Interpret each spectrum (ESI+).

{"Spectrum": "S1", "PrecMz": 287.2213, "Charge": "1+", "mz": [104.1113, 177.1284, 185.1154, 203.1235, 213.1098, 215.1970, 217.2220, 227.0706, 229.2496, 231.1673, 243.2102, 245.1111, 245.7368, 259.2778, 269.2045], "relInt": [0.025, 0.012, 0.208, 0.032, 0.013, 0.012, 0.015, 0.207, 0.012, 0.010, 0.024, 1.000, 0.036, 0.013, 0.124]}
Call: Ion formula C16H31O4+; adduct and structure open. This scan alone may not settle the call. Much of the strong signal is not assigned to this ion. Observed at 6.8 min.

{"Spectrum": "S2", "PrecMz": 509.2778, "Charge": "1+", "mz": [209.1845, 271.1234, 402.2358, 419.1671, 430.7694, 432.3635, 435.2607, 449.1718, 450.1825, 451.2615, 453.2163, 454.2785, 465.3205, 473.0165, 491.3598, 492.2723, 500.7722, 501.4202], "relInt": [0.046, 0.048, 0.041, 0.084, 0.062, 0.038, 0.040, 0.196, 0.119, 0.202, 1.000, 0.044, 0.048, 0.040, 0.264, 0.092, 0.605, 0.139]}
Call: Ion formula C29H43NaO4P+; adduct and structure open. This ion alone may not settle the call. Observed at 6.3 min.

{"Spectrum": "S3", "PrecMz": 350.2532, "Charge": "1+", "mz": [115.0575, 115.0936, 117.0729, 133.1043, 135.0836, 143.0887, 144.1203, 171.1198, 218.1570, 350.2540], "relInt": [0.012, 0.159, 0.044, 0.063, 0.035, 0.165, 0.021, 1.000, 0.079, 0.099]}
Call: Tentative formulas, best first: C21H36NOS+, score 0.51. Top candidate: [M+H]+ of C21H35NOS. If C21H36NOS+: peaks explained: 218.1570 C11H24NOS+, 171.1198 C10H19S+, 143.0887 C8H15S+, 133.1043 C7H17S+, 117.0729 C6H13S+. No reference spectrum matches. Observed at 7.3 min.

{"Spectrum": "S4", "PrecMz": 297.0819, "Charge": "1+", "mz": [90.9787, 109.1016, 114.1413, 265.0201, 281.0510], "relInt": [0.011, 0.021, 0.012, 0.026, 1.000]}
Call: Reads as siloxane background ion. This scan alone may not settle the call. Estimated probability 0.93. Observed at 7.4 min.

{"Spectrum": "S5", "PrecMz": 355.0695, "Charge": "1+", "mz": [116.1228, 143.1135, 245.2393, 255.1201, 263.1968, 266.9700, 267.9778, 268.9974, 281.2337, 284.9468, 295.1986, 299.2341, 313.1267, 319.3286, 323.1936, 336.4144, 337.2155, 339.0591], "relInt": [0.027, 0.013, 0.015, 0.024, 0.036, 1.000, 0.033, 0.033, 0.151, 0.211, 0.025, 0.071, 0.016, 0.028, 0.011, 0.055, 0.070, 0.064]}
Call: Reads as siloxane background ion. This scan alone may not settle the call. Estimated probability 0.93. Observed at 6.4 min.

{"Spectrum": "S6", "PrecMz": 502.3730, "Charge": "1+", "mz": [121.0647, 133.0859, 147.0805, 149.0962, 163.1115, 165.0910, 177.1121, 191.1065, 203.1794, 209.1172, 247.2057, 271.1540, 291.2318, 315.1801, 335.2577, 359.2062, 361.2733, 485.3476], "relInt": [0.557, 1.000, 0.141, 0.052, 0.040, 0.758, 0.257, 0.035, 0.035, 0.314, 0.495, 0.091, 0.915, 0.081, 0.050, 0.511, 0.189, 0.085], "ann": ["C8H9O+", "", "C10H11O+", "C10H13O+", "", "C10H13O2+", "", "", "", "C12H17O3+", "C17H27O+", "C14H23O5+", "", "C16H27O6+", "", "C18H31O7+", "", "C27H49O7+"]}
Call: Tentatively CCCCCCCCCc1ccc(OCCOCCOCCOCCOCCOCCO)cc1 or a related isomer (C27H48O7, [M+NH4]+). Class: Benzene and substituted derivatives. Estimated probability 0.51. Observed at 6.7 min.
Possible structures for C27H48O7 [M+NH4]+ (probability): CCCCCCCCCc1ccc(OCCOCCOCCOCCOCCOCCO)cc1 37%; CCCCCCC(C)(C)c1ccc(OCCOCCOCCOCCOCCOCCO)cc1 29%; CCC(C)CCC(CC)c1ccc(OCCOCCOCCOCCOCCOCCO)cc1 4%; something else 30%

{"Spectrum": "S7", "PrecMz": 637.3047, "Charge": "1+", "mz": [147.1170, 239.0469, 295.1096, 337.0240, 393.0867, 394.0901, 469.1181, 525.1808, 526.1844, 581.2430, 582.2466, 637.3063], "relInt": [0.015, 0.015, 0.011, 0.079, 0.185, 0.013, 0.047, 0.408, 0.049, 1.000, 0.146, 0.131], "ann": ["", "", "", "", "C15H23O8P2+", "", "C21H27O8P2+", "C25H35O8P2+", "", "C29H43O8P2+", "", "C33H51O8P2+ precursor"]}
Call: Ion formula probably C33H51O8P2+. Estimated probability 0.58. Observed at 7.8 min.

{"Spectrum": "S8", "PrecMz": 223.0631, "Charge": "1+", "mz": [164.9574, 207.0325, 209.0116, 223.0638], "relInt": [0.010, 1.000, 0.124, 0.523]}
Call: Reads as siloxane background ion. Estimated probability 0.95. Observed at 7.4 min.

{"Spectrum": "S9", "PrecMz": 504.3230, "Charge": "1+", "mz": [121.8568, 174.1258, 175.0157, 196.9735, 239.0460, 275.0235, 319.1088, 323.3940, 331.0859, 371.1629, 375.1719, 385.1750, 386.2665, 431.2340, 449.0313, 464.8996, 487.2958, 504.3281], "relInt": [0.013, 0.019, 0.030, 0.012, 0.072, 0.491, 0.050, 0.013, 0.330, 0.037, 1.000, 0.026, 0.021, 0.766, 0.178, 0.014, 0.224, 0.031], "ann": ["", "", "", "", "C11H12O4P+", "", "C17H20O4P+", "", "", "", "C21H28O4P+", "", "", "C25H36O4P+", "", "", "C29H44O4P+", "C29H47NO4P+ precursor"]}
Call: Tentatively CC(C)(C)c1cc2c(c(C(C)(C)C)c1)OP(=O)(O)Oc1c(cc(C(C)(C)C)cc1C(C)(C)C)C2 (C29H43O4P, [M+NH4]+). This scan alone may not settle the call. Estimated probability 0.57. Observed at 6.3 min.
Possible structures for C29H43O4P [M+NH4]+ (probability): CC(C)(C)c1cc2c(c(C(C)(C)C)c1)OP(=O)(O)Oc1c(cc(C(C)(C)C)cc1C(C)(C)C)C2 57%; something else 43%

{"Spectrum": "S10", "PrecMz": 590.4249, "Charge": "1+", "mz": [121.0647, 131.0703, 133.0858, 147.0804, 149.0960, 163.1117, 165.0910, 177.1120, 191.1067, 193.1219, 209.1171, 221.1388, 247.2056, 273.2212, 291.2318, 335.2578, 447.2585, 573.3999], "relInt": [0.257, 0.045, 1.000, 0.144, 0.066, 0.037, 0.353, 0.243, 0.049, 0.033, 0.154, 0.036, 0.555, 0.068, 0.888, 0.061, 0.061, 0.033], "ann": ["C8H9O+", "C6H11O3+", "", "C10H11O+", "C10H13O+", "", "C10H13O2+", "", "C12H15O2+", "", "C12H17O3+", "", "C17H27O+", "C19H29O+", "C19H31O2+", "", "C22H39O9+", ""]}
Call: C31H60NO9+; most likely C31H56O9 as [M+NH4]+. No structure assigned. This scan alone may not settle the call. Estimated probability 0.84. Observed at 6.6 min.
Possible structures for C31H56O9 [M+NH4]+ (probability): CCCCCCCCCc1ccc(OCCOCCOCCOCCOCCOCCOCCOCCO)cc1 24%; CCCCCCC(C)(C)c1ccc(OCCOCCOCCOCCOCCOCCOCCOCCO)cc1 16%; something else 60%

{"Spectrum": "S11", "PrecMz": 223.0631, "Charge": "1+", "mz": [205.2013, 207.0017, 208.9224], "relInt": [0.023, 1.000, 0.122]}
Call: Reads as siloxane background ion. This scan alone may not settle the call. Estimated probability 0.93. Observed at 7.4 min.

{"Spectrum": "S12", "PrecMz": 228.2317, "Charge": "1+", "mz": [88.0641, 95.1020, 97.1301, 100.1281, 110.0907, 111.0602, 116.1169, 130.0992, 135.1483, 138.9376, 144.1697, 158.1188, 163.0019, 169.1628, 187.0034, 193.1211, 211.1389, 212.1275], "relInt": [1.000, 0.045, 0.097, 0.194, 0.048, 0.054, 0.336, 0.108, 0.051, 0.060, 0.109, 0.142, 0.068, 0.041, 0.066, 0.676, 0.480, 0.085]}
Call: Ion formula probably C14H30NO+. This scan alone may not settle the call. Much of the strong signal is not assigned to this ion. Observed at 7.5 min.

{"Spectrum": "S13", "PrecMz": 678.4776, "Charge": "1+", "mz": [121.0647, 131.0703, 133.0859, 147.0805, 149.0960, 163.1120, 165.0911, 175.0966, 177.1121, 191.1067, 193.1223, 209.1171, 211.1330, 247.2057, 273.2215, 289.2525, 291.2319, 335.2578], "relInt": [0.215, 0.079, 1.000, 0.169, 0.076, 0.045, 0.237, 0.044, 0.215, 0.058, 0.038, 0.097, 0.033, 0.628, 0.078, 0.034, 0.895, 0.048], "ann": ["C8H9O+", "C6H11O3+", "C6H13O3+", "C10H11O+", "C10H13O+", "C11H15O+", "C10H13O2+", "C8H15O4+", "C8H17O4+", "C12H15O2+", "", "C12H17O3+", "", "C17H27O+", "C19H29O+", "", "C19H31O2+", "C21H35O3+"]}
Call: Tentatively CCCCCCCCCc1ccc(OCCOCCOCCOCCOCCOCCOCCOCCOCCOCCO)cc1 or a related isomer (C35H64O11, [M+NH4]+). Class: Phenol ethers. This scan alone may not settle the call. Estimated probability 0.52. Observed at 6.4 min.
Possible structures for C35H64O11 [M+NH4]+ (probability): CCCCCCCCCc1ccc(OCCOCCOCCOCCOCCOCCOCCOCCOCCOCCO)cc1 30%; CC(C)CC(C)CC(C)c1ccc(OCCOCCOCCOCCOCCOCCOCCOCCOCCOCCO)cc1 5%; CCC(C)CCC(CC)c1ccc(OCCOCCOCCOCCOCCOCCOCCOCCOCCOCCO)cc1 5%; CCCCCCC(C)(C)c1ccc(OCCOCCOCCOCCOCCOCCOCCOCCOCCOCCO)cc1 3%; CC(C)CCCCCCc1ccc(OCCOCCOCCOCCOCCOCCOCCOCCOCCOCCO)cc1 3%; something else 54%

{"Spectrum": "S14", "PrecMz": 458.3466, "Charge": "1+", "mz": [100.1119, 121.0647, 133.0859, 147.0805, 149.0957, 165.0910, 177.1120, 189.0309, 190.0345, 209.1172, 227.1277, 245.0936, 246.0970, 247.2056, 271.1540, 291.2319, 315.1801, 441.3219], "relInt": [0.053, 0.685, 0.883, 0.124, 0.029, 0.830, 0.131, 0.072, 0.050, 0.363, 0.119, 0.177, 0.202, 0.380, 0.085, 0.500, 1.000, 0.081], "ann": ["", "C8H9O+", "", "C10H11O+", "", "C10H13O2+", "", "", "C6H8NO6+", "C12H17O3+", "C12H19O4+", "", "C10H16NO6+", "C17H27O+", "C14H23O5+", "", "C16H27O6+", "C25H45O6+"]}
Call: Ion formula C25H48NO6+; adduct and structure open. Class: Benzene and substituted derivatives. This scan alone may not settle the call. Estimated probability 0.97. Observed at 6.9 min.

{"Spectrum": "S15", "PrecMz": 546.3990, "Charge": "1+", "mz": [121.0647, 133.0859, 147.0805, 149.0962, 163.1118, 165.0910, 177.1120, 191.1066, 209.1172, 221.1382, 247.2057, 273.2215, 291.2319, 315.1800, 335.2581, 359.2067, 403.2327, 529.3737], "relInt": [0.368, 1.000, 0.141, 0.059, 0.038, 0.492, 0.261, 0.056, 0.217, 0.031, 0.563, 0.055, 0.912, 0.047, 0.073, 0.041, 0.171, 0.061], "ann": ["C8H9O+", "", "C10H11O+", "C10H13O+", "", "C10H13O2+", "", "C12H15O2+", "C12H17O3+", "", "C17H27O+", "C19H29O+", "C19H31O2+", "C16H27O6+", "", "C18H31O7+", "C20H35O8+", "C29H53O8+"]}
Call: Tentatively CCCCCCCCCc1ccc(OCCOCCOCCOCCOCCOCCOCCO)cc1 or a related isomer (C29H52O8, [M+NH4]+). Estimated probability 0.51. Observed at 6.6 min.
Possible structures for C29H52O8 [M+NH4]+ (probability): CCCCCCCCCc1ccc(OCCOCCOCCOCCOCCOCCOCCO)cc1 21%; CCCCCCC(C)(C)c1ccc(OCCOCCOCCOCCOCCOCCOCCO)cc1 17%; something else 62%

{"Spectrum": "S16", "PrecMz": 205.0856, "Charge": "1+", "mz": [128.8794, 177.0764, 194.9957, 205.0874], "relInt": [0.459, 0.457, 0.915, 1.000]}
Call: Ion formula probably C12H13O3+. This scan alone may not settle the call. Observed at 7.3 min.

{"Spectrum": "S17", "PrecMz": 722.5039, "Charge": "1+", "mz": [121.0647, 131.0703, 133.0859, 135.0802, 147.0805, 149.0960, 163.1118, 165.0910, 175.0966, 177.1120, 191.1065, 193.1224, 209.1172, 247.2057, 273.2215, 289.2521, 291.2319, 335.2584], "relInt": [0.185, 0.075, 1.000, 0.032, 0.175, 0.091, 0.054, 0.192, 0.049, 0.224, 0.062, 0.045, 0.074, 0.653, 0.081, 0.044, 0.829, 0.038], "ann": ["C8H9O+", "C6H11O3+", "C6H13O3+", "", "C10H11O+", "C10H13O+", "C11H15O+", "C10H13O2+", "C8H15O4+", "C8H17O4+", "C12H15O2+", "C12H17O2+", "C12H17O3+", "C17H27O+", "C19H29O+", "C20H33O+", "C19H31O2+", ""]}
Call: Tentatively CCCCCCCCCc1ccc(OCCOCCOCCOCCOCCOCCOCCOCCOCCOCCOCCO)cc1 or a related isomer (C37H68O12, [M+NH4]+). Class: Phenol ethers. Estimated probability 0.53. Observed at 6.3 min.
Possible structures for C37H68O12 [M+NH4]+ (probability): CCCCCCCCCc1ccc(OCCOCCOCCOCCOCCOCCOCCOCCOCCOCCOCCO)cc1 39%; CCCCCCC(C)(C)c1ccc(OCCOCCOCCOCCOCCOCCOCCOCCOCCOCCOCCO)cc1 5%; CCC(C)CCC(CC)c1ccc(OCCOCCOCCOCCOCCOCCOCCOCCOCCOCCOCCO)cc1 5%; CCCCCC(C)(CC)c1ccc(OCCOCCOCCOCCOCCOCCOCCOCCOCCOCCOCCO)cc1 4%; something else 47%

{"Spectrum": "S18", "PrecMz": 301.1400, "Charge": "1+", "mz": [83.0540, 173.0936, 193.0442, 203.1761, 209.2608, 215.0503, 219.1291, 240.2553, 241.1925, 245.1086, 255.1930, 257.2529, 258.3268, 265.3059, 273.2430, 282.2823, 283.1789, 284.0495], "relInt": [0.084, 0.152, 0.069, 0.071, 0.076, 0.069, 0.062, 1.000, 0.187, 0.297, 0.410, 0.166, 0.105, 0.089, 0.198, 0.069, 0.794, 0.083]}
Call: Ion formula C16H22NaO4+; adduct and structure open. This ion alone may not settle the call. Observed at 7.1 min.

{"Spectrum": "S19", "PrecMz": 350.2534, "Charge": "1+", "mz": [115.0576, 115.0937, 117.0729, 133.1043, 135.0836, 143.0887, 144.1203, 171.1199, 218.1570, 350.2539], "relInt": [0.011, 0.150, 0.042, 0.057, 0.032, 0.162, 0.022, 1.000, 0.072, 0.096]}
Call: Tentative formulas, best first: C21H36NOS+, score 0.40. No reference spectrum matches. Observed at 7.7 min.

{"Spectrum": "S20", "PrecMz": 634.4513, "Charge": "1+", "mz": [121.0647, 131.0703, 133.0858, 147.0804, 149.0960, 163.1117, 165.0910, 175.0965, 177.1120, 191.1067, 193.1221, 209.1170, 221.1388, 247.2056, 273.2211, 289.2523, 291.2318, 335.2581], "relInt": [0.228, 0.066, 1.000, 0.147, 0.073, 0.046, 0.275, 0.033, 0.245, 0.051, 0.038, 0.116, 0.032, 0.605, 0.073, 0.036, 0.897, 0.057], "ann": ["C8H9O+", "C6H11O3+", "C6H13O3+", "C10H11O+", "C10H13O+", "C11H15O+", "C10H13O2+", "", "C8H17O4+", "C12H15O2+", "", "C12H17O3+", "", "C17H27O+", "C19H29O+", "", "C19H31O2+", "C21H35O3+"]}
Call: Tentatively Nonoxynol-9, CCCCCCCCCc1ccc(OCCOCCOCCOCCOCCOCCOCCOCCOCCO)cc1 (C33H60O10, [M+NH4]+). Class: Phenol ethers. Estimated probability 0.52. Observed at 6.5 min.
Possible structures for C33H60O10 [M+NH4]+ (probability): Nonoxynol-9, CCCCCCCCCc1ccc(OCCOCCOCCOCCOCCOCCOCCOCCOCCO)cc1 52%; CCC(C)CCC(CC)c1ccc(OCCOCCOCCOCCOCCOCCOCCOCCOCCO)cc1 7%; CCC(C)CC(C)(CC)c1ccc(OCCOCCOCCOCCOCCOCCOCCOCCOCCO)cc1 6%; CCCCCCC(C)(C)c1ccc(OCCOCCOCCOCCOCCOCCOCCOCCOCCO)cc1 5%; something else 30%

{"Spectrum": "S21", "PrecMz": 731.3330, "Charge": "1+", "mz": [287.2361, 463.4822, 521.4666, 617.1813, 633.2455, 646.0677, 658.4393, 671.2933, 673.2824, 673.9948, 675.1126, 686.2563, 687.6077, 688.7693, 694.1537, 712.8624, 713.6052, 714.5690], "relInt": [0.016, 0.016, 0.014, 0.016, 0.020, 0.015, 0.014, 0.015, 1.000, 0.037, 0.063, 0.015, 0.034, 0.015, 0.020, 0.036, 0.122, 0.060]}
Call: No formula scored well. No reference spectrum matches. Observed at 7.1 min.

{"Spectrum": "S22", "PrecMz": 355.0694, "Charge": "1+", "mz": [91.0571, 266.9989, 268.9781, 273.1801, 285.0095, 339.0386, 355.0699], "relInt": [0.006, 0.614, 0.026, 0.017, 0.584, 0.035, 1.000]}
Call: Reads as siloxane background ion. Estimated probability 0.95. Observed at 7.3 min.

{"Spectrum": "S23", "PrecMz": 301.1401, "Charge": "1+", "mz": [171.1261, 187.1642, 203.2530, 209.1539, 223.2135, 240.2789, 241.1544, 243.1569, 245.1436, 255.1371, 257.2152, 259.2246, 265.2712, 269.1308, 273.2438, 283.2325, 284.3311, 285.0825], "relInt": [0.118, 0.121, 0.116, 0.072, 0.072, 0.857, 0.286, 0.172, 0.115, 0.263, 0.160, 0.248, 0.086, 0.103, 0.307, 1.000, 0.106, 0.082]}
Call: Ion formula probably C16H22NaO4+. This ion alone may not settle the call. Observed at 6.5 min.

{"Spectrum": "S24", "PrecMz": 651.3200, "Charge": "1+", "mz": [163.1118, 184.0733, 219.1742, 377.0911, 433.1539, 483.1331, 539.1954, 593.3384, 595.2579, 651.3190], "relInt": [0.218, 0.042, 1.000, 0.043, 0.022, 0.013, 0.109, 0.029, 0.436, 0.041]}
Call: Losses from the precursor: C4H8 to 595.2579. Tentative formulas, best first: C30H51O15+, score 0.33. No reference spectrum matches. Observed at 7.2 min.

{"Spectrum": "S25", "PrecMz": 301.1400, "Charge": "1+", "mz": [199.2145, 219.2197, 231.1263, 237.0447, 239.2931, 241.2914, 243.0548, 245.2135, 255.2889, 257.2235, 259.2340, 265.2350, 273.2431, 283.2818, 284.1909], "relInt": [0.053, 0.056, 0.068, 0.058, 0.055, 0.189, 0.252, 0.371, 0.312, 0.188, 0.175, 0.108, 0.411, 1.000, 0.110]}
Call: Ion formula probably C16H22NaO4+. This ion alone may not settle the call. Observed at 7.7 min.

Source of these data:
Organism: Homo sapiens
Instrument: LTQ Velos ETD
Method: lipidomics LC-MS/MS positive mode
Clinical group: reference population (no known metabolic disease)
Material: cerebrospinal fluid
Dataset: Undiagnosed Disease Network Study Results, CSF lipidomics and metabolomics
